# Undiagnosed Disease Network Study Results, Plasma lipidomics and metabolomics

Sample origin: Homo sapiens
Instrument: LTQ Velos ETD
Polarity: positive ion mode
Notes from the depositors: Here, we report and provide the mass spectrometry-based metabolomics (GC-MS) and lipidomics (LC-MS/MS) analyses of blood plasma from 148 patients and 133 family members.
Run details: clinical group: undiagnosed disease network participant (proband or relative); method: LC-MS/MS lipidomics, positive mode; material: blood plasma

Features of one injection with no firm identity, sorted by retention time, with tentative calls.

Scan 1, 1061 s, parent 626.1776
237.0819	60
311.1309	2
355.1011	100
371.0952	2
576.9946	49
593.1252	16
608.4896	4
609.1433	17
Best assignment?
Likely siloxane background ion. A better scan would help confirm this.

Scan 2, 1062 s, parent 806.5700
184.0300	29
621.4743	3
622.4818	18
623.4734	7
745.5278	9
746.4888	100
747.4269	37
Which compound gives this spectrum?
Likely the lipid PC 38:6 (C46H80NO8P, [M+H]+).
Peak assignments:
746.4888: C43H71O8P+•

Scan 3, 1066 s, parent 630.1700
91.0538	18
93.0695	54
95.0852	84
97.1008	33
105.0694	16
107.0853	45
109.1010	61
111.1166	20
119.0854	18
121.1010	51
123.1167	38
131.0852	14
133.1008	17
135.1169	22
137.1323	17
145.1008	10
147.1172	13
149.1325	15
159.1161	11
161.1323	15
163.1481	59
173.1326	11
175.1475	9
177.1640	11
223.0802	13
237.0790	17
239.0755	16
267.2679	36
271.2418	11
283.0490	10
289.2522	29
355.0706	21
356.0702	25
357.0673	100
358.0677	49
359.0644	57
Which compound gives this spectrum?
By mass alone: 173.1326 C13H17+, 163.1481 C12H19+, 161.1323 C12H17+, 159.1161 C12H15+, 149.1325 C11H17+, 147.1172 C11H15+, 145.1008 C11H13+, 137.1323 C10H17+, 135.1169 C10H15+, 133.1008 C10H13+, 131.0852 C10H11+, 123.1167 C9H15+, 121.1010 C9H13+, 119.0854 C9H11+, 111.1166 C8H15+, 109.1010 C8H13+, 107.0853 C8H11+, 105.0694 C8H9+, 97.1008 C7H13+, 95.0852 C7H11+, 93.0695 C7H9+, 91.0538 C7H7+. Commonly read as 91.0538 (benzyl or tropylium), though other structures fit. Formula: undetermined. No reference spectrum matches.

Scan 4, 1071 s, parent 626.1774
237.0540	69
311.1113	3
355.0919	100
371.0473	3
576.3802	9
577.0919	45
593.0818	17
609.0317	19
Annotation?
Likely siloxane background ion. A better scan would help confirm this.

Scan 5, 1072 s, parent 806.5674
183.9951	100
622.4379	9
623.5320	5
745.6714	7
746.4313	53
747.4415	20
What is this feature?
Ion C46H81NO8P+, likely [M+H]+ of C46H80NO8P; structure open. Likely class: Glycerophospholipids. A better scan would help confirm this.

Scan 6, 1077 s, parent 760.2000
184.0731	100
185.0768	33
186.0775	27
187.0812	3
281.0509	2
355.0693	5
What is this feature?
Likely siloxane background ion. A better scan would help confirm this.

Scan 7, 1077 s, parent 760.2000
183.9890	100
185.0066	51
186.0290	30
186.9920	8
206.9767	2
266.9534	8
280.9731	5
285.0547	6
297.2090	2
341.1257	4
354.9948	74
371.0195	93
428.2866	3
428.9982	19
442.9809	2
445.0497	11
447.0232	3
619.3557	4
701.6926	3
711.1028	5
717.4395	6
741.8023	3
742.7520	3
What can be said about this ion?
Likely siloxane background ion. A better scan would help confirm this.

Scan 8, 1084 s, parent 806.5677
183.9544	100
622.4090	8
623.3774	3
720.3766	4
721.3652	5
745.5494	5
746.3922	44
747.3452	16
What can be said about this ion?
Tentative composition C46H81NO8P+. A better scan would help confirm this.
Peak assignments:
745.5494: C45H78O6P+ (CH3NO2 lost)

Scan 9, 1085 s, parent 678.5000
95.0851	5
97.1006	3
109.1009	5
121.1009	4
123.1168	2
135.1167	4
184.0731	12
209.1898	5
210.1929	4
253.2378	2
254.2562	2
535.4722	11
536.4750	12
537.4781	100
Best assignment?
Tentative composition C44H69ClNO2+. A better scan would help confirm this.

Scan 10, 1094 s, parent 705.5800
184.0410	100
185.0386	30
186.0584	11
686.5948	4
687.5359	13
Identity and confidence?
Tentative composition C40H82O7P+. A better scan would help confirm this. Some main peaks are unassigned, so the spectrum may be mixed.

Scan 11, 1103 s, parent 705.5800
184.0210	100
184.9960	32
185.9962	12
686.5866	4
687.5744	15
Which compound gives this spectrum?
Tentative composition C40H82O7P+. A better scan would help confirm this. Some main peaks are unassigned, so the spectrum may be mixed.

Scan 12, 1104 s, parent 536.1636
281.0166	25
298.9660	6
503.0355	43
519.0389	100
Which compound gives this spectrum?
Likely siloxane background ion. A better scan would help confirm this.

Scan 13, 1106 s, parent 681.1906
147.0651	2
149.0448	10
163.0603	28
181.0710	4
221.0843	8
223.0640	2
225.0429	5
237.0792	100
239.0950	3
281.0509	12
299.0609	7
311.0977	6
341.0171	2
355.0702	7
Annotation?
Formula candidates: C34H37N2O9S2+ 0.09. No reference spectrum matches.

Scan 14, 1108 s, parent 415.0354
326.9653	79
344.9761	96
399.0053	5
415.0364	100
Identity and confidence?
Likely inorganic or metal-containing ion.

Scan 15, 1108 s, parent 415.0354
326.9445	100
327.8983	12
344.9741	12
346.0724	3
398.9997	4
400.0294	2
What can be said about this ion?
Likely inorganic or metal-containing ion. A better scan would help confirm this.

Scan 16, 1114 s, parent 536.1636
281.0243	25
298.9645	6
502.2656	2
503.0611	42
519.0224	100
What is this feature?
Likely siloxane background ion. A better scan would help confirm this.
